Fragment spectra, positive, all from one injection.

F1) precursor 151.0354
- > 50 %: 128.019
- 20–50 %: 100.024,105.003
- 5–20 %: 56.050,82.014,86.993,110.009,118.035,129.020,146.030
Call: Reads as magnesium adduct ion (MgC5H7N2O2+). RT = 1.4 min

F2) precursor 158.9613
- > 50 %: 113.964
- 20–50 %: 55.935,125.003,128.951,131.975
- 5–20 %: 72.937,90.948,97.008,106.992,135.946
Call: Reads as inorganic or metal-containing ion. RT = 1.3 min

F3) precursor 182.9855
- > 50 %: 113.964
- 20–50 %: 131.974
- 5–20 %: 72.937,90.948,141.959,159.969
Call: Reads as inorganic or metal-containing ion. RT = 1.4 min

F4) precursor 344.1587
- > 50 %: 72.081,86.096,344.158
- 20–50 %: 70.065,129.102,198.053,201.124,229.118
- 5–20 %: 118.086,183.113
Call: Tentatively Val-Phe-Gly, CC(C)C(N)C(=O)NC(Cc1ccccc1)C(=O)NCC(=O)O or a related isomer (C16H23N3O4, [M+Na]+). Class: Polypeptides. Another ion of the same compound would help confirm this. RT = 1.4 min.
Fragment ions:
- 70.065: C4H8N+
- 72.081: C4H10N+
- 86.096: C5H12N+
- 118.086: C5H12NO2+
- 129.102: C6H13N2O+
- 183.113: C9H15N2O2+
- 198.053: C10H9NNaO2+
- 201.124: C9H17N2O3+
- 229.118: C10H17N2O4+
- 344.158: precursor

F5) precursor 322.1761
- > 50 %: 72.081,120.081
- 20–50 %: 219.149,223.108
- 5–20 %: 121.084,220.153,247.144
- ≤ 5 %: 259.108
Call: Likely Val-Phe-Gly, CC(C)C(N)C(=O)NC(Cc1ccccc1)C(=O)NCC(=O)O or a close isomer (C16H23N3O4, [M+H]+). Class: Polypeptides. RT = 1.4 min.
Fragment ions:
- 72.081: C4H10N+
- 120.081: C8H10N+
- 219.149: C13H19N2O+
- 223.108: C11H15N2O3+ loss of C5H9NO
- 247.144: C14H19N2O2+ loss of C2H5NO2
Chance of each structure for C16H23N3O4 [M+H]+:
- 73% Val-Phe-Gly, CC(C)C(N)C(=O)NC(Cc1ccccc1)C(=O)NCC(=O)O
- 27% none of these

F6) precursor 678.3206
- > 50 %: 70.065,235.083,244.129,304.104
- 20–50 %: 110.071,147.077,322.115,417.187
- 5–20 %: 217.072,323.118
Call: Tentative composition C29H44N9O10+. RT = 1.4 min.
Fragment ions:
- 70.065: C4H8N+
- 110.071: C5H8N3+
- 147.077: C5H11N2O3+
- 217.072: C10H9N4O2+
- 235.083: C10H11N4O3+
- 244.129: C10H18N3O4+
- 304.104: C13H14N5O4+
- 417.187: C18H29N2O9+

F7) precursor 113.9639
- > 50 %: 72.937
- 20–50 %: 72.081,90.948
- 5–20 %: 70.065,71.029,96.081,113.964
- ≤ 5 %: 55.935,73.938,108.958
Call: Reads as iron adduct ion (FeC2H4NO+). RT = 1.5 min

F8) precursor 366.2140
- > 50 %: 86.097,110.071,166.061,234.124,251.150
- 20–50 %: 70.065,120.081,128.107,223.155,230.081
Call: Tentatively CCC(C)C(N)C(=O)NC(Cc1cnc[nH]1)C(=O)N1CCCC1C(=O)O or a related isomer (C17H27N5O4, [M+H]+). RT = 1.3 min.
Fragment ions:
- 70.065: C4H8N+
- 86.097: C5H12N+
- 110.071: C5H8N3+
- 120.081: C8H10N+
- 128.107: C7H14NO+
- 166.061: C7H8N3O2+
- 223.155: C11H19N4O+
- 234.124: C12H16N3O2+
- 251.150: C12H19N4O2+
Chance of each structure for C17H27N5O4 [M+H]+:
- 13% CC(C)CC(N)C(=O)NC(Cc1cnc[nH]1)C(=O)N1CCCC1C(=O)O
- 9% CCC(C)C(N)C(=O)NC(Cc1cnc[nH]1)C(=O)N1CCCC1C(=O)O
- 78% none of these

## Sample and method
Sample origin: Lactobacillus gasseri
MS platform: Q Exactive
Preparation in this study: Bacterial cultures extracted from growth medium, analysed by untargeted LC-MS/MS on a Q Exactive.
Time: 0 h
Material: bacterial culture
Treatment: no bile acids (control)
Strain: G000014425 | Lactobacillus gasseri ATCC 33323 = JCM 1131
Title: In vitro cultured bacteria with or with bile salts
Tags: Bile acids, Mono-culture
